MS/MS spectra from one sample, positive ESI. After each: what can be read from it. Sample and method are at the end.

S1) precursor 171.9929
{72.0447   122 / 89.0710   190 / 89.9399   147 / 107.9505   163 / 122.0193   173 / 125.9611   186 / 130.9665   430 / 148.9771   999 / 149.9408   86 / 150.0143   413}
Likely iron adduct ion: FeC4H8N2O2+. This scan alone may not settle the call. Eluted at 0.1 min.

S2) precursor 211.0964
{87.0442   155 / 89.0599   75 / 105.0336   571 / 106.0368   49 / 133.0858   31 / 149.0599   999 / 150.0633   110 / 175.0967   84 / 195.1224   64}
Tentatively 2-(2-Hydroxyethoxy)ethyl benzoate, O=C(OCCOCCO)c1ccccc1 or a related isomer (C11H14O4, [M+H]+). Likely class: Benzene and substituted derivatives. Eluted at 0.1 min.
Annotated peaks: m/z 87.0442 C4H7O2+; m/z 89.0599 C4H9O2+; m/z 105.0336 C7H5O+; m/z 149.0599 C9H9O2+ (loss of C2H6O2)
Chance of each structure for C11H14O4 [M+H]+: 2-(2-Hydroxyethoxy)ethyl benzoate, O=C(OCCOCCO)c1ccccc1: 0.43; none of these: 0.57

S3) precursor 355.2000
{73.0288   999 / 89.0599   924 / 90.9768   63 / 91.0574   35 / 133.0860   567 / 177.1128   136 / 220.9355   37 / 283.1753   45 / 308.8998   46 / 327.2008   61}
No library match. Formula: undetermined. Small ions: 89.0599 C4H9O2+, 73.0288 C3H5O2+. Possible markers: 89.0599 (polyethylene glycol unit). Eluted at 0.1 min.

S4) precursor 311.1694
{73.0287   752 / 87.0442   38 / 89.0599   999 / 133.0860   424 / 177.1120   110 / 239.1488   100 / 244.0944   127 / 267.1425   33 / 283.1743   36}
Tentatively O=COCCOCCOCCOCCOCCOCCO or a related isomer (C13H26O8, [M+H]+). Likely class: Carboxylic acids and derivatives. Eluted at 0.1 min.
Annotated peaks: m/z 73.0287 C3H5O2+; m/z 89.0599 C4H9O2+; m/z 133.0860 C6H13O3+; m/z 177.1120 C8H17O4+; m/z 239.1488 C10H23O6+ (loss of C3H4O2)
Chance of each structure for C13H26O8 [M+H]+: O=COCCOCCOCCOCCOCCOCCO: 0.41; O=C(O)CCOCCOCCOCCOCCOCCO: 0.03; none of these: 0.56

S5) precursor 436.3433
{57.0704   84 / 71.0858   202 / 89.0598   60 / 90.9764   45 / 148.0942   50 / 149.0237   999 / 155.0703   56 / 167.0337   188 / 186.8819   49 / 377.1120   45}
Likely Diisononyl phthalate, CC(C)CCCCCCOC(=O)c1ccccc1C(=O)OCCCCCCC(C)C or a close isomer (C26H42O4, [M+NH4]+). Likely class: Benzene and substituted derivatives. This scan alone may not settle the call. Eluted at 0.1 min.
Annotated peaks: m/z 57.0704 C4H9+; m/z 71.0858 C5H11+; m/z 149.0237 C8H5O3+; m/z 155.0703 C8H11O3+; m/z 167.0337 C8H7O4+
Chance of each structure for C26H42O4 [M+NH4]+: Diisononyl phthalate, CC(C)CCCCCCOC(=O)c1ccccc1C(=O)OCCCCCCC(C)C: 0.74; Bis(3,5,5-trimethylhexyl) phthalate, CC(CCOC(=O)c1ccccc1C(=O)OCCC(C)CC(C)(C)C)CC(C)(C)C: 0.05; Dinonyl phthalate, CCCCCCCCCOC(=O)c1ccccc1C(=O)OCCCCCCCCC: 0.03; none of these: 0.18

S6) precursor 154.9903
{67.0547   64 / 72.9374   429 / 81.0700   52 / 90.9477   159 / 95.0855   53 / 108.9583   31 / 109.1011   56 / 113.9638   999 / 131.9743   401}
Likely inorganic or metal-containing ion. Eluted at 0.1 min.

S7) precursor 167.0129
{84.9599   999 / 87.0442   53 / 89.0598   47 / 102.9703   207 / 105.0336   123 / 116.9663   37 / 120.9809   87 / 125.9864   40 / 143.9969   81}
Likely inorganic or metal-containing ion. Eluted at 0.1 min.

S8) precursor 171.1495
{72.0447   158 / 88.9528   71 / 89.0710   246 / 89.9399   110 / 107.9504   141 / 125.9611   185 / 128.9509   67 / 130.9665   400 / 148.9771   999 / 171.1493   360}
Best ion formula, uncertain: C9H19N2O+. Much of the strong signal is not assigned to this ion. Eluted at 0.1 min.

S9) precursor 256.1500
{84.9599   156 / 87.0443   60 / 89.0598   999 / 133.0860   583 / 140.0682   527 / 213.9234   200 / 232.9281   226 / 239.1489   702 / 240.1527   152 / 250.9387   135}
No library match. Formula: undetermined. Small ions: 89.0598 C4H9O2+. Possible markers: 89.0598 (polyethylene glycol unit). Eluted at 0.1 min.

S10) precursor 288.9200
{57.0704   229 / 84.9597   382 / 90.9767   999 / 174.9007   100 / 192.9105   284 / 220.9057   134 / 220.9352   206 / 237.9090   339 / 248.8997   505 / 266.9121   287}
Likely inorganic or metal-containing ion. Eluted at 0.1 min.

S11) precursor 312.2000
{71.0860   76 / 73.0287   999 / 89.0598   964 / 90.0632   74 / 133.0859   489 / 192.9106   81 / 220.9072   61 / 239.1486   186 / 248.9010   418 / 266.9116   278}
Ion C13H30NO7+, likely [M+NH4]+ of C13H26O7; structure open. This scan alone may not settle the call. Eluted at 0.2 min.
Annotated peaks: m/z 71.0860 C5H11+; m/z 73.0287 C3H5O2+; m/z 89.0598 C4H9O2+; m/z 133.0859 C6H13O3+; m/z 239.1486 C10H23O6+ (loss of C3H7NO)
Chance of each structure for C13H26O7 [M+NH4]+: O=CCCOCCOCCOCCOCCOCCO (in silico): 0.12; OCCOCCOCCOCCOCCOCC1CO1: 0.04; none of these: 0.84

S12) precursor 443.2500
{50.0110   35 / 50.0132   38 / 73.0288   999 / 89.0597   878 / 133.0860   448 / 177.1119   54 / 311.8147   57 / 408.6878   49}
Ion C19H39O11+, likely [M+H]+ of C19H38O11; structure open. Eluted at 0.2 min.
Annotated peaks: m/z 73.0288 C3H5O2+; m/z 89.0597 C4H9O2+; m/z 133.0860 C6H13O3+; m/z 177.1119 C8H17O4+
Chance of each structure for C19H38O11 [M+H]+: O=COCCOCCOCCOCCOCCOCCOCCOCCOCCO (in silico): 0.17; O=C(O)CCOCCOCCOCCOCCOCCOCCOCCOCCO: 0.05; none of these: 0.78

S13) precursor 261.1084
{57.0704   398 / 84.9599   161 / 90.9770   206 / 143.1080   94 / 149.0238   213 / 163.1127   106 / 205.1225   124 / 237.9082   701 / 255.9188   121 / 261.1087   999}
Likely inorganic or metal-containing ion. This scan alone may not settle the call. Eluted at 0.2 min.

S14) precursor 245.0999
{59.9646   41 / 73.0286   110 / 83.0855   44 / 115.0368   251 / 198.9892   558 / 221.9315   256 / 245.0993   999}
Best ion formula, uncertain: C9H18NaO6+. This scan alone may not settle the call. Eluted at 0.2 min.

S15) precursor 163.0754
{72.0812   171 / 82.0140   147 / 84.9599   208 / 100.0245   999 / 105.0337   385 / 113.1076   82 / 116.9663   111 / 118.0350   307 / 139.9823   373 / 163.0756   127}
Best ion formula, uncertain: C10H11O2+. May be an in-source fragment. Much of the strong signal is not assigned to this ion. Eluted at 0.2 min.

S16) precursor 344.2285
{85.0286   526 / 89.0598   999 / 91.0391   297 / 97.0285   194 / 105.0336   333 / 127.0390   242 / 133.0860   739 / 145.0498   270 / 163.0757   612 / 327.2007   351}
[M+NH4]+ of C14H30O8, probably heptaethylene glycol, OCCOCCOCCOCCOCCOCCOCCO. Likely class: Organooxygen compounds. Eluted at 0.2 min.
Annotated peaks: m/z 85.0286 C4H5O2+; m/z 89.0598 C4H9O2+ (piece *CCOCCO); m/z 91.0391 C3H7O3+; m/z 97.0285 C5H5O2+; m/z 105.0336 C7H5O+; m/z 127.0390 C6H7O3+; m/z 133.0860 C6H13O3+ (piece *CCOCCOCCO); m/z 145.0498 C6H9O4+; m/z 163.0757 C10H11O2+; m/z 327.2007 C14H31O8+ (loss of NH3)
Chance of each structure for C14H30O8 [M+NH4]+: heptaethylene glycol, OCCOCCOCCOCCOCCOCCOCCO: 0.81; none of these: 0.19

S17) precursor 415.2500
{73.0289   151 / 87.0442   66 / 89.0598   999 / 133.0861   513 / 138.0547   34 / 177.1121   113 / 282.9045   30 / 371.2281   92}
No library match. Ranked ion formulas (unconfirmed): C25H35O5+ 0.11. Small ions: 89.0598 C4H9O2+, 87.0442 C4H7O2+, 73.0289 C3H5O2+. Possible markers: 89.0598 (polyethylene glycol unit). Eluted at 0.2 min.

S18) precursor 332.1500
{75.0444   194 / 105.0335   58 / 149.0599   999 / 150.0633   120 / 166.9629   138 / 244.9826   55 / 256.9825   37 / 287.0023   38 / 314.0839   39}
[M+NH4]+ of C18H18O5, probably Diethylene glycol dibenzoate, O=C(OCCOCCOC(=O)c1ccccc1)c1ccccc1. Eluted at 0.2 min.
Annotated peaks: m/z 75.0444 C3H7O2+; m/z 105.0335 C7H5O+ benzoyl; m/z 149.0599 C9H9O2+ (piece *CCOC(=O)c1ccccc1)
Chance of each structure for C18H18O5 [M+NH4]+: Diethylene glycol dibenzoate, O=C(OCCOCCOC(=O)c1ccccc1)c1ccccc1: 0.78; none of these: 0.22

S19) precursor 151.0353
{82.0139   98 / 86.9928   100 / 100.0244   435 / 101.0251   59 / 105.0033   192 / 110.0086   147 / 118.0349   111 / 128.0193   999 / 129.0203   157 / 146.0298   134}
Likely magnesium adduct ion: MgC5H7N2O2+. Eluted at 0.2 min.

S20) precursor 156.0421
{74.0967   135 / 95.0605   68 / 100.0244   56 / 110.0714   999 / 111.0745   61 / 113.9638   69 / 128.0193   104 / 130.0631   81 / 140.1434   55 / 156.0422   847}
Best ion formula, uncertain: C3H11NO4P+. This spectrum alone may not be enough to confirm it. Much of the strong signal is not assigned to this ion. Eluted at 0.2 min.

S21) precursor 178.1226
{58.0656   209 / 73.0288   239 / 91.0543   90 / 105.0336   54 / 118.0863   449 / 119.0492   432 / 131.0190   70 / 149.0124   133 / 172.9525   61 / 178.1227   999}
The ion is C11H16NO+. Eluted at 0.3 min.

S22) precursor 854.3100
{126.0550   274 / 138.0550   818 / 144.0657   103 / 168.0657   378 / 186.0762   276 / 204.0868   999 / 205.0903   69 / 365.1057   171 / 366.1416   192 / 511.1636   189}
Ion C32H56NO25+, likely [M+H]+ of C32H55NO25; structure open. Likely class: Organooxygen compounds. Eluted at 0.3 min.
Annotated peaks: m/z 126.0550 C6H8NO2+; m/z 138.0550 C7H8NO2+; m/z 144.0657 C6H10NO3+; m/z 168.0657 C8H10NO3+; m/z 186.0762 C8H12NO4+; m/z 204.0868 C8H14NO5+; m/z 365.1057 C24H15NO3+•; m/z 366.1416 C14H24NO10+; m/z 511.1636 C20H31O15+
Chance of each structure for C32H55NO25 [M+H]+: CC(=O)NC1C(OC2C(O)C(CO)OC(OC3C(CO)OC(O)C(O)C3O)C2O)OC(CO)C(OC2OC(C)C(O)C(O)C2O)C1OC1OC(CO)C(O)C(O)C1O: 0.05; Glycan LNFP III, CC(=O)NC1C(OC2C(O)C(CO)OC(OC3C(CO)OC(O)C(O)C3O)C2O)OC(CO)C(OC2OC(CO)C(O)C(O)C2O)C1OC1OC(C)C(O)C(O)C1O: 0.05; CC(=O)NC1C(OC2C(CO)OC(OC3C(CO)OC(O)C(O)C3O)C(O)C2O)OC(CO)C(OC2OC(CO)C(O)C(O)C2O)C1OC1OC(C)C(O)C(O)C1O: 0.04; Lacto-N-fucopentaose-2, CC(=O)NC1C(OC2C(O)C(CO)OC(OC(C(O)CO)C(O)C(O)C=O)C2O)OC(CO)C(OC2OC(C)C(O)C(O)C2O)C1OC1OC(CO)C(O)C(O)C1O: 0.04; none of these: 0.82

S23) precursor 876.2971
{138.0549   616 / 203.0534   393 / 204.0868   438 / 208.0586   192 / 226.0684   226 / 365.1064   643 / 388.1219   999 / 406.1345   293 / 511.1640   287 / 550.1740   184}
Ion C32H55NNaO25+, likely [M+Na]+ of C32H55NO25; structure open. Likely class: Organooxygen compounds. Eluted at 0.3 min.
Annotated peaks: m/z 138.0549 C7H8NO2+; m/z 203.0534 C6H12NaO6+; m/z 204.0868 C8H14NO5+; m/z 208.0586 C8H11NNaO4+; m/z 226.0684 C8H13NNaO5+
Chance of each structure for C32H55NO25 [M+Na]+: Lacto-N-fucopentaose V, CC(=O)NC1C(OC2C(O)C(CO)OC(OC(C(O)CO)C(OC3OC(C)C(O)C(O)C3O)C(O)C=O)C2O)OC(CO)C(O)C1OC1OC(CO)C(O)C(O)C1O: 0.07; CC(=O)NC1C(OC2C(O)C(CO)OC(OC3C(CO)OC(OC4OC(C)C(O)C(O)C4O)C(O)C3O)C2O)OC(CO)C(O)C1OC1OC(CO)C(O)C(O)C1O: 0.04; CC(=O)NC1C(OC2C(O)C(CO)OC(OC3C(CO)OC(O)C(O)C3OC3OC(C)C(O)C(O)C3O)C2O)OC(CO)C(O)C1OC1OC(CO)C(O)C(O)C1O: 0.04; Lacto-N-fucopentaose-2, CC(=O)NC1C(OC2C(O)C(CO)OC(OC(C(O)CO)C(O)C(O)C=O)C2O)OC(CO)C(OC2OC(C)C(O)C(O)C2O)C1OC1OC(CO)C(O)C(O)C1O: 0.04; none of these: 0.81

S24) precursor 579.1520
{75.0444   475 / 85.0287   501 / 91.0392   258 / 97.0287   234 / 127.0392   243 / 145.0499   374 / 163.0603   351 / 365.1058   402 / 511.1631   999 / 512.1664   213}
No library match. Formula: undetermined. Small ions: 91.0392 C3H7O3+, 85.0287 C4H5O2+, 75.0444 C3H7O2+. Eluted at 0.3 min.

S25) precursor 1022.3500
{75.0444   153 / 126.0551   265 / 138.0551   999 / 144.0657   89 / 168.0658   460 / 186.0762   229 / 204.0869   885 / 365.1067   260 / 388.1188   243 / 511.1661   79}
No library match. Formula: undetermined. Small ions: 144.0657 C6H10NO3+, 75.0444 C3H7O2+. Eluted at 0.3 min.

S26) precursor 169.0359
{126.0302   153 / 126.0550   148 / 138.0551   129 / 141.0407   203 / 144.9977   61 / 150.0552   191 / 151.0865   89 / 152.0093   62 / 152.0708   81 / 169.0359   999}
[M+H]+ of C5H4N4O3; best candidate, uncertain: Uric acid, O=c1[nH]c(=O)c2[nH]c(O)nc2[nH]1. Eluted at 0.4 min.

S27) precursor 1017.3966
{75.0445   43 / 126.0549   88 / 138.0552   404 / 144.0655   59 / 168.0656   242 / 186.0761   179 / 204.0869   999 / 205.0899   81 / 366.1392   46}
Best ion formula, uncertain: C38H69N2O29+. This ion alone may not settle the call. Eluted at 0.4 min.
Annotated peaks: m/z 75.0445 C3H7O2+; m/z 126.0549 C6H8NO2+; m/z 138.0552 C7H8NO2+; m/z 144.0655 C6H10NO3+; m/z 168.0656 C8H10NO3+; m/z 186.0761 C8H12NO4+; m/z 204.0869 C8H14NO5+; m/z 366.1392 C14H24NO10+

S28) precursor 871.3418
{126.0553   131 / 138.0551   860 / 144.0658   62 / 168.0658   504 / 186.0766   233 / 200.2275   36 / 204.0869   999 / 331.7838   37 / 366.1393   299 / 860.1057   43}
Best ion formula, uncertain: C32H59N2O25+. Eluted at 0.4 min.
Annotated peaks: m/z 126.0553 C6H8NO2+; m/z 138.0551 C7H8NO2+; m/z 144.0658 C6H10NO3+; m/z 168.0658 C8H10NO3+; m/z 186.0766 C8H12NO4+; m/z 204.0869 C8H14NO5+; m/z 366.1393 C14H24NO10+
Chance of each structure for C32H55NO25 [M+NH4]+: Lacto-N-fucopentaose-2, CC(=O)NC1C(OC2C(O)C(CO)OC(OC(C(O)CO)C(O)C(O)C=O)C2O)OC(CO)C(OC2OC(C)C(O)C(O)C2O)C1OC1OC(CO)C(O)C(O)C1O: 0.06; CC(=O)NC1C(OC2C(O)C(CO)OC(OC(C(O)CO)C(O)C(O)C=O)C2O)OC(CO)C(OC2OC(CO)C(O)C(O)C2OC2OC(C)C(O)C(O)C2O)C1O: 0.05; CC(=O)NC1C(OC2C(CO)OC(OC3C(CO)OC(O)C(O)C3O)C(O)C2O)OC(CO)C(OC2OC(CO)C(O)C(O)C2O)C1OC1OC(C)C(O)C(O)C1O: 0.04; CC(=O)NC1C(OC2C(O)C(CO)OC(OC3C(CO)OC(O)C(O)C3O)C2O)OC(CO)C(OC2OC(CO)C(O)C(O)C2OC2OC(C)C(O)C(O)C2O)C1O: 0.04; none of these: 0.81

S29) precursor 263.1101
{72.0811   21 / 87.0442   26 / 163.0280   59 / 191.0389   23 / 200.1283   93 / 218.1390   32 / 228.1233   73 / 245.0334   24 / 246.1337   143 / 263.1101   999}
The ion is C9H20NaO7+. This ion alone may not settle the call. Eluted at 0.4 min.

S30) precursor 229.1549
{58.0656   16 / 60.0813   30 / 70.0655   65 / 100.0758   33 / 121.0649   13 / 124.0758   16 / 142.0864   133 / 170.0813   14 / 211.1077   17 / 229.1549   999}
[M]+ of C11H21N2O3; best candidate, uncertain: Tmap, CC(C(=O)N1CCCC1C(=O)[O-])[N+](C)(C)C. Likely class: Carboxylic acids and derivatives. Eluted at 0.4 min.
Annotated peaks: m/z 58.0656 C3H8N+; m/z 60.0813 C3H10N+; m/z 70.0655 C4H8N+; m/z 100.0758 C5H10NO+; m/z 121.0649 C8H9O+; m/z 124.0758 C7H10NO+; m/z 142.0864 C7H12NO2+ (loss of C4H9NO); m/z 170.0813 C8H12NO3+ (loss of C3H9N); m/z 229.1549 C11H21N2O3+ (precursor)
Chance of each structure for C11H20N2O3 [M]+: Tmap, CC(C(=O)N1CCCC1C(=O)[O-])[N+](C)(C)C: 0.70; none of these: 0.30

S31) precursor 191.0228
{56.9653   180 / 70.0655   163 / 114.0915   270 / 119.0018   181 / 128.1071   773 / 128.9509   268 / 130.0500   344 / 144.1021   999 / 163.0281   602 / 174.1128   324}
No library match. Formula: undetermined. Losses from the precursor: CO to 163.0281. Small ions: 130.0500 C5H8NO3+, 70.0655 C4H8N+. Possible markers: 70.0655 (proline immonium). Eluted at 0.4 min.

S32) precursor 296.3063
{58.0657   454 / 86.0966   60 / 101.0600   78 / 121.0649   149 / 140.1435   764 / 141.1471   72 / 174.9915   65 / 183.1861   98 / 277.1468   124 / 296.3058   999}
Best ion formula, uncertain: C18H38N3+. Eluted at 0.4 min.
Annotated peaks: m/z 58.0657 C3H8N+; m/z 86.0966 C5H12N+; m/z 140.1435 C9H18N+; m/z 183.1861 C11H23N2+; m/z 296.3058 C18H38N3+ (precursor)

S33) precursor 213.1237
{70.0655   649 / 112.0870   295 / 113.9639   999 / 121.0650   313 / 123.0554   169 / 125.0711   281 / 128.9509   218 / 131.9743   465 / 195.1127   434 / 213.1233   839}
The ion is C10H17N2O3+. Eluted at 0.4 min.

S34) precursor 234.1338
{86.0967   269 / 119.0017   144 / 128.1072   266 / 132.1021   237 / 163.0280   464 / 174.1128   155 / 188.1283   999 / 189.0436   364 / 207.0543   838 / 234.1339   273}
Ion C10H20NO5+, likely [M+H]+ of C10H19NO5; structure open. Eluted at 0.4 min.

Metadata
Sample origin: Homo sapiens
Acquired on: Q Exactive
This injection: material: feces; method: C18 reverse phase, positive ESI, Q Exactive; extract: ethanol-water (9:1); time: day 6
Accession: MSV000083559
